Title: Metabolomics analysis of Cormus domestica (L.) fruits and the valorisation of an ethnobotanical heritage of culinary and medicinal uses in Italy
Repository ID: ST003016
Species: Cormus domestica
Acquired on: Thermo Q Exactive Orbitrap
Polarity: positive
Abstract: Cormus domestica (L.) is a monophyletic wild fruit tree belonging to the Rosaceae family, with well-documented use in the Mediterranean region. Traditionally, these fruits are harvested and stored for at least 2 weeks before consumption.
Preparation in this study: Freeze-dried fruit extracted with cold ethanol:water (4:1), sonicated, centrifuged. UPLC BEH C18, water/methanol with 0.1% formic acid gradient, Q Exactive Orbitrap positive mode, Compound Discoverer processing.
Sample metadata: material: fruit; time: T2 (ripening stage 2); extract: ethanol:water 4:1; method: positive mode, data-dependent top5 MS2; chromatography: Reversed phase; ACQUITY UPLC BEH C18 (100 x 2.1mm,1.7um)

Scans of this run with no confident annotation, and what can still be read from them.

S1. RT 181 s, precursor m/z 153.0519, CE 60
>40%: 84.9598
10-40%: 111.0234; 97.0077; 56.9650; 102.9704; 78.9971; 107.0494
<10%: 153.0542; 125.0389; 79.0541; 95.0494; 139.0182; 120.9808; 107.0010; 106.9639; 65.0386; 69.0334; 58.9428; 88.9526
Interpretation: Tentative composition C8H9O3+. Some main peaks are unassigned, so the spectrum may be mixed.

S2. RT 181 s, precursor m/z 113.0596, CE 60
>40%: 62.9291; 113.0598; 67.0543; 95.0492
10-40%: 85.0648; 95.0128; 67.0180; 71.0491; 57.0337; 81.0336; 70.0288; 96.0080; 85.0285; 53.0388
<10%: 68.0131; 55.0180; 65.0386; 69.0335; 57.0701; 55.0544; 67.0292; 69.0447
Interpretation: Likely formula C6H8O2 ([M+H]+, ion C6H9O2+).
Peak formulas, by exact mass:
  53.0388: C4H5+ (C2H4O2 lost)
  55.0180: C3H3O+ (C3H6O lost)
  55.0544: C4H7+ (C2H2O2 lost)
  57.0337: C3H5O+ (C3H4O lost)
  57.0701: C4H9+ (C2O2 lost)
  65.0386: C5H5+ (CH4O2 lost)
  67.0180: C4H3O+ (C2H6O lost)
  67.0543: C5H7+ (CH2O2 lost)
  69.0335: C4H5O+ (C2H4O lost)
  71.0491: C4H7O+ (C2H2O lost)
  81.0336: C5H5O+ (CH4O lost)
  85.0285: C4H5O2+ (C2H4 lost)
  85.0648: C5H9O+ (CO lost)
  95.0492: C6H7O+ (H2O lost)
  113.0598: C6H9O2+ precursor

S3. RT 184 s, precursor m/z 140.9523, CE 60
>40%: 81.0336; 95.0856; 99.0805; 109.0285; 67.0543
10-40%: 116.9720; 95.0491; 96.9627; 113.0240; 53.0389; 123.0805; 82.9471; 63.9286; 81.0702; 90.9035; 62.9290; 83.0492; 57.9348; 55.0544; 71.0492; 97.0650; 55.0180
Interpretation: Losses from the precursor: CO2 to 96.9627. No formula scored well. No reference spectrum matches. The spectrum may be mixed.

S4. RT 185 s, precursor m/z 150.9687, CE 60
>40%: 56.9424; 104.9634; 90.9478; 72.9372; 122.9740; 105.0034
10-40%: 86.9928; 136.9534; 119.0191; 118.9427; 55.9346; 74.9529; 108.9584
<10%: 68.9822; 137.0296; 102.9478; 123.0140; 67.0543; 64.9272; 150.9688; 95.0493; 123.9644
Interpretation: Losses from the precursor: CO to 122.9740, CH2O2 to 104.9634, C2H4O2 to 90.9478. No formula scored well. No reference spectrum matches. The spectrum may be mixed.

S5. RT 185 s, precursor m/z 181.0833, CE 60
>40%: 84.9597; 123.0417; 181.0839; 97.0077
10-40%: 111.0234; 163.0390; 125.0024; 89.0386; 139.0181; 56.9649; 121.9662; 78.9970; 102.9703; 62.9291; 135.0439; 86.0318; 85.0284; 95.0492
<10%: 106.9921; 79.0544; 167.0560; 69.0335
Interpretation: Tentative composition C8H14NaO3+. The call may need more than this one scan. Some main peaks are unassigned, so the spectrum may be mixed.

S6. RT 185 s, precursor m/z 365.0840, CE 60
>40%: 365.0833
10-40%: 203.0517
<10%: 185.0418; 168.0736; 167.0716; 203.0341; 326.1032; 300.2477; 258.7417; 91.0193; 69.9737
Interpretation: The ion is C15H18NaO9+. This scan alone may not settle the call.

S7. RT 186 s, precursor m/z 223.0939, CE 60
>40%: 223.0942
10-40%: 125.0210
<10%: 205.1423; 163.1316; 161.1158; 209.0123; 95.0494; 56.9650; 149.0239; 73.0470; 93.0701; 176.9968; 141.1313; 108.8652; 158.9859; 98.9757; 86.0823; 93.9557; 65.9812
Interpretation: The ion is C10H16NaO4+. This scan alone may not settle the call.

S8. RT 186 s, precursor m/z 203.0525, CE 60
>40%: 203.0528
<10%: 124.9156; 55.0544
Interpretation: The ion is C6H12NaO6+. This scan alone may not settle the call.

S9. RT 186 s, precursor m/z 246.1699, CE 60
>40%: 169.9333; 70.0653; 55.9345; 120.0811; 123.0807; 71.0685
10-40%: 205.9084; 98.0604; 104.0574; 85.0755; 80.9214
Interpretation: Tentative composition C12H24NO4+. This scan alone may not settle the call. Some main peaks are unassigned, so the spectrum may be mixed.

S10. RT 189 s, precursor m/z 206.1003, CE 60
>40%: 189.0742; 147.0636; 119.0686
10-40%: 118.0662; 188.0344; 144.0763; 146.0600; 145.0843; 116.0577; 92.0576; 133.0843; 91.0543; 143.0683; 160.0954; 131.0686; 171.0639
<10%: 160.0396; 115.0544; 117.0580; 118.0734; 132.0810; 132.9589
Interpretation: The ion is C11H13N2O2+. What was isolated is the M+1 isotope of that ion.

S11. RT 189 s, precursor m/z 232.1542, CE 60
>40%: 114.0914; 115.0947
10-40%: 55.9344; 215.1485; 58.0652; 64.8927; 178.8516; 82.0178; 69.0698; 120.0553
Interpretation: The ion is C11H22NO4+. This scan alone may not settle the call. Some main peaks are unassigned, so the spectrum may be mixed.

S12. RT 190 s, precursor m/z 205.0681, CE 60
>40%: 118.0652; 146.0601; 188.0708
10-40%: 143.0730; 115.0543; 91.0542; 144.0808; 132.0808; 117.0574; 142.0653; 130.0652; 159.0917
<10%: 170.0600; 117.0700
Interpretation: The ion is C6H14NaO6+. Another ion of the same compound would help confirm this. Some main peaks are unassigned, so the spectrum may be mixed. The spectrum may be mixed.

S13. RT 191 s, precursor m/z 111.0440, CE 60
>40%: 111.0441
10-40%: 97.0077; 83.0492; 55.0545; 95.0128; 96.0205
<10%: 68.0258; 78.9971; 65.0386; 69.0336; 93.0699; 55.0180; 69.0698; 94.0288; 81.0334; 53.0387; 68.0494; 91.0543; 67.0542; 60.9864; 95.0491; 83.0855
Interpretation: Likely formula C6H6O2 ([M+H]+, ion C6H7O2+).
Possible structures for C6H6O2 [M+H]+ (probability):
  2-Acetylfuran, CC(=O)c1ccco1: 0.06
  Hydroquinone, Oc1ccc(O)cc1: 0.06
  Resorcinol, Oc1cccc(O)c1: 0.06
  Catechol, Oc1ccccc1O: 0.04
  something else: 0.78
Peak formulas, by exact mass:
  53.0387: C4H5+ (C2H2O2 lost)
  55.0180: C3H3O+ (C3H4O lost)
  55.0545: C4H7+ (C2O2 lost)
  65.0386: C5H5+ (CH2O2 lost)
  67.0542: C5H7+ (CO2 lost)
  69.0336: C4H5O+ (C2H2O lost)
  81.0334: C5H5O+ (CH2O lost)
  83.0492: C5H7O+ (CO lost)
  95.0128: C5H3O2+ (CH4 lost)
  96.0205: C5H4O2+•
  111.0441: C6H7O2+ precursor

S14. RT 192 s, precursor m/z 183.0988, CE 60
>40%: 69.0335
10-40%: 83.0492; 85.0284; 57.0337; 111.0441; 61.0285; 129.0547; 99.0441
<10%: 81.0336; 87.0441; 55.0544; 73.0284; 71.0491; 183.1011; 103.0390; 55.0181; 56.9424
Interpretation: Tentative composition C6H11N6O+. The call may need more than this one scan. The spectrum may be mixed.

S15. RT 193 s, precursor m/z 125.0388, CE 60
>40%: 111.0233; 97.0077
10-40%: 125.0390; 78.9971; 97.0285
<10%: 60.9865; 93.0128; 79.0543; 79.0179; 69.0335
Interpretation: Probably not a sample metabolite as such: aluminium adduct ion, AlC2H10O4+.

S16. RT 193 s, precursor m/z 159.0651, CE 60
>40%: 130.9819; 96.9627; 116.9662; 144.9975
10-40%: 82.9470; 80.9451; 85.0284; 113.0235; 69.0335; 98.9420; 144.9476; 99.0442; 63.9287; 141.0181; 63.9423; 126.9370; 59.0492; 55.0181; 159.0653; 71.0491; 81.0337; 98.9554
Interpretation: Tentative composition C7H11O4+. Some main peaks are unassigned, so the spectrum may be mixed. The spectrum may be mixed.

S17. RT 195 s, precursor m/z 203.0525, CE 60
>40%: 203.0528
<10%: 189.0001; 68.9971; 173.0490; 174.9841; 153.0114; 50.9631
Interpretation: The ion is C6H12NaO6+. This scan alone may not settle the call.

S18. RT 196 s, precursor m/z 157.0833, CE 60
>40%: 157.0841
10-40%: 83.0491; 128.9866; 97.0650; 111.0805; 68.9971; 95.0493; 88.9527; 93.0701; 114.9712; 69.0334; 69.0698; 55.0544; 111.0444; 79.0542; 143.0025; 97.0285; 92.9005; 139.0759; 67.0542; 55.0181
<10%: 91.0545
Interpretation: Tentative composition C6H14NaO3+. The call may need more than this one scan.

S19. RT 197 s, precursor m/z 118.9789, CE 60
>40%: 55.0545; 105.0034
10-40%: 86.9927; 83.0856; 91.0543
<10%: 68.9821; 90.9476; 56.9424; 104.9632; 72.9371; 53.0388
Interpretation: No formula scored well. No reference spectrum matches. The spectrum may be mixed.

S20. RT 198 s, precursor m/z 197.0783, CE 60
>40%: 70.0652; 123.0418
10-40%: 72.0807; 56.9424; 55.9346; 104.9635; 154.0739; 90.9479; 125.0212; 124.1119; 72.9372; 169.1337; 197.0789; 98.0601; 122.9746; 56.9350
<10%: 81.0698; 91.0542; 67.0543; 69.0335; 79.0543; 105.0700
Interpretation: Losses from the precursor: HNCO to 154.0739. By mass alone: 81.0698 C6H9+, 69.0335 C4H5O+, 67.0543 C5H7+. No formula scored well. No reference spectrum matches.

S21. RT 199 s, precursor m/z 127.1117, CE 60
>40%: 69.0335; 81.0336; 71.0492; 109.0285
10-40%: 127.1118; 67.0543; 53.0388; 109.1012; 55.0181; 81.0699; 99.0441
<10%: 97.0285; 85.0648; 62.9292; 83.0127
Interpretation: Likely formula C8H14O ([M+H]+, ion C8H15O+). The spectrum may be mixed.
Possible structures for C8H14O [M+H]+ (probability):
  Oct-1-en-3-one, C=CC(=O)CCCCC: 0.06
  2-Octen-4-one, CC=CC(=O)CCCC: 0.06
  something else: 0.88
Peak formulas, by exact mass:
  53.0388: C4H5+ (C4H10O lost)
  55.0181: C3H3O+ (C5H12 lost)
  67.0543: C5H7+ (C3H8O lost)
  69.0335: C4H5O+ (C4H10 lost)
  71.0492: C4H7O+ (C4H8 lost)
  81.0699: C6H9+ (C2H6O lost)
  85.0648: C5H9O+ (C3H6 lost)
  109.1012: C8H13+ (H2O lost)
  127.1118: C8H15O+ precursor

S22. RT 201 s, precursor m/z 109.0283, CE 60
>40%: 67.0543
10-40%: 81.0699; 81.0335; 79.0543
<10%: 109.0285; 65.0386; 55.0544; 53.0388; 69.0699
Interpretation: The ion is C6H5O2+. This scan alone may not settle the call. Some main peaks are unassigned, so the spectrum may be mixed. The spectrum may be mixed.
